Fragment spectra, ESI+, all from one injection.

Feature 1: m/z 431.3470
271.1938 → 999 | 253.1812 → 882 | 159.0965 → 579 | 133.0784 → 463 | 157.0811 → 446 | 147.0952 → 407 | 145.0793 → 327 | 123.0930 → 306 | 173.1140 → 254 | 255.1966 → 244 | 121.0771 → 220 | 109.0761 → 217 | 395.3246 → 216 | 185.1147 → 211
Precursor loses 2 H2O to 395.3246. Small ions: 109.0761 C6H9N2+. Retention 4.3 min.

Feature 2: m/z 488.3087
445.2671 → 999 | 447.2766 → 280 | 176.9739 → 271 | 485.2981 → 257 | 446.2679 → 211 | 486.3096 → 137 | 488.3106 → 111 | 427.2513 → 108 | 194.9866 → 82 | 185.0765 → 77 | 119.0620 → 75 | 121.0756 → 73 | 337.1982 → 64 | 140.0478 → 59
Small ions: 121.0756 C7H9N2+. Retention 6.3 min.

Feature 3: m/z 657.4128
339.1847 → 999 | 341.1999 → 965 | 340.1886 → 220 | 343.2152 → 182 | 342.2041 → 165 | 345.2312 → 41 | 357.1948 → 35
Ranked ion formulas (unconfirmed): C37H57N2O8+ (score 0.15, explains 100%). Retention 4.5 min.

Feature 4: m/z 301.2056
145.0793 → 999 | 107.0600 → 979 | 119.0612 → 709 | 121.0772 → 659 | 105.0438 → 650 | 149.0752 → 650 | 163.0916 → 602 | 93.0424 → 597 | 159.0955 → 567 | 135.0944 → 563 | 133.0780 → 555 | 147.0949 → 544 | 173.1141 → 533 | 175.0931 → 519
Not annotated. Retention 6.8 min.

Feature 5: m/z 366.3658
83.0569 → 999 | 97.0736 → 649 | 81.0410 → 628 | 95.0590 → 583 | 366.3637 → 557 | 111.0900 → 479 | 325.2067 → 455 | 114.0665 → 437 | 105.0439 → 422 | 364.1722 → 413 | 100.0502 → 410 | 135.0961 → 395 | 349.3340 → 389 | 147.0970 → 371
Small ions: 114.0665 C4H8N3O+, 100.0502 C3H6N3O+. Retention 9.4 min.

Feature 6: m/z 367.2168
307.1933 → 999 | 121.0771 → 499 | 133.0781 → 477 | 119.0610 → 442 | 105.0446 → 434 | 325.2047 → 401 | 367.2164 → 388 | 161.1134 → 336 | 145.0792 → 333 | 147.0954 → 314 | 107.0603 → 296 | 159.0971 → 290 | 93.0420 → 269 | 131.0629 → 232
Precursor loses C2H2O to 325.2047. Small ions: 107.0603 C6H7N2+, 105.0446 C6H5N2+. Retention 6.4 min.

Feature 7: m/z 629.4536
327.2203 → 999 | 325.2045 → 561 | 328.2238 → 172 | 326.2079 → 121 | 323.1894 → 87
Ranked ion formulas (unconfirmed): C33H67NaO7P+ (score 0.13, explains 100%). Retention 5.9 min.

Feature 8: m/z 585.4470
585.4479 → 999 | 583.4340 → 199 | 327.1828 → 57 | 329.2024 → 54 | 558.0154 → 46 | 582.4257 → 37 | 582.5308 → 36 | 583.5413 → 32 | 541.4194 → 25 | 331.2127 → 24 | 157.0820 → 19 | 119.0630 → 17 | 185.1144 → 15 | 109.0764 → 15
Small ions: 109.0764 C6H9N2+. Ranked ion formulas (unconfirmed): C32H61N2O7+ (score 0.09, explains 43%). Retention 9.6 min.

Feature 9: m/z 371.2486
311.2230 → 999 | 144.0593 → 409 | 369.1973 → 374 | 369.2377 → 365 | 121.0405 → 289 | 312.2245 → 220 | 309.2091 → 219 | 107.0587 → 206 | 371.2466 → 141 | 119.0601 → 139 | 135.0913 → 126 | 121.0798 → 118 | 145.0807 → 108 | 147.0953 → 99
Small ions: 135.0913 C8H11N2+, 119.0601 C7H7N2+. Retention 6.8 min.

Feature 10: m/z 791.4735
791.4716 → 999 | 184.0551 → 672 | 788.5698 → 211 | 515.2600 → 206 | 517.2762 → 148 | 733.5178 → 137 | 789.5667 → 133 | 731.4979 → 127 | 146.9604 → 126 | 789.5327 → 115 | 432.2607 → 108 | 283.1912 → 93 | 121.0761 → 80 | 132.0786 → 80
Small ions: 121.0761 C7H9N2+. Retention 8.5 min.

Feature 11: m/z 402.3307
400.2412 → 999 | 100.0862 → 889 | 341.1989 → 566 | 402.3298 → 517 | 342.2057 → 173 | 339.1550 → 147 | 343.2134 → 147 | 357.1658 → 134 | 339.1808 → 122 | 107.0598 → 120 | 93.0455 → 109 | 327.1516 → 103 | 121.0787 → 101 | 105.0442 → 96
Small ions: 107.0598 C6H7N2+, 105.0442 C6H5N2+. Retention 3.8 min.

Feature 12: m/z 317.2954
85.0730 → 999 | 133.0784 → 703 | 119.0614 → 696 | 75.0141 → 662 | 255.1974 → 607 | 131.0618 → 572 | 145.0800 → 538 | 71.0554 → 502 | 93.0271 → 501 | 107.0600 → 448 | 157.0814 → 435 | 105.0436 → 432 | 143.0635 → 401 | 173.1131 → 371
Small ions: 107.0600 C6H7N2+. Retention 6.5 min.

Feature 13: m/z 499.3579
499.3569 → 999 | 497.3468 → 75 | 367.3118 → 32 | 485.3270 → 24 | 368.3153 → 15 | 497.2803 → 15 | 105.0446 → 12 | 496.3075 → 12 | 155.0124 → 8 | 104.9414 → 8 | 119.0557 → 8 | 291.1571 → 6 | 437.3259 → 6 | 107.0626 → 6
Small ions: 105.0446 C6H5N2+. Retention 7.5 min.

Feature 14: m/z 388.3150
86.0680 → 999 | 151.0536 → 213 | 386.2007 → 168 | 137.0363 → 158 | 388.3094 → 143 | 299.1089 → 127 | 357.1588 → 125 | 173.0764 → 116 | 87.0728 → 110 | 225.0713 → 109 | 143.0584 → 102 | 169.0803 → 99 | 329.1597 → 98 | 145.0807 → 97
Unassigned. Retention 3.4 min.

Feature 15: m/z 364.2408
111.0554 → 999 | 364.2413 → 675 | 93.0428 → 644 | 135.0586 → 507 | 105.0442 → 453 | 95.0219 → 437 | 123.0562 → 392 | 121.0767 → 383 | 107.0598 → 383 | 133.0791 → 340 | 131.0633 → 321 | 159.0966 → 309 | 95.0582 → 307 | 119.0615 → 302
Small ions: 111.0554 C5H7N2O+, 107.0598 C6H7N2+, 105.0442 C6H5N2+. Retention 3.3 min.

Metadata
Organism or sample type: Sarcophyton glaucum
Instrument: maXis
Study design: Soft coral Sarcophyton colonies were collected at many reef sites and extracted for untargeted LC-MS/MS metabolomics. The design allows comparison of chemistry between two species and between genetic clades of S. glaucum.
Sample: material: soft coral tissue, dried; genotype: clade F; method: C18 reverse phase, ESI positive, maXis; extract: dichloromethane-methanol (1:1); latitude and longitude as deposited: 7.18 N, 134.36 E
Study: Sarcophyton coral samples from Palau
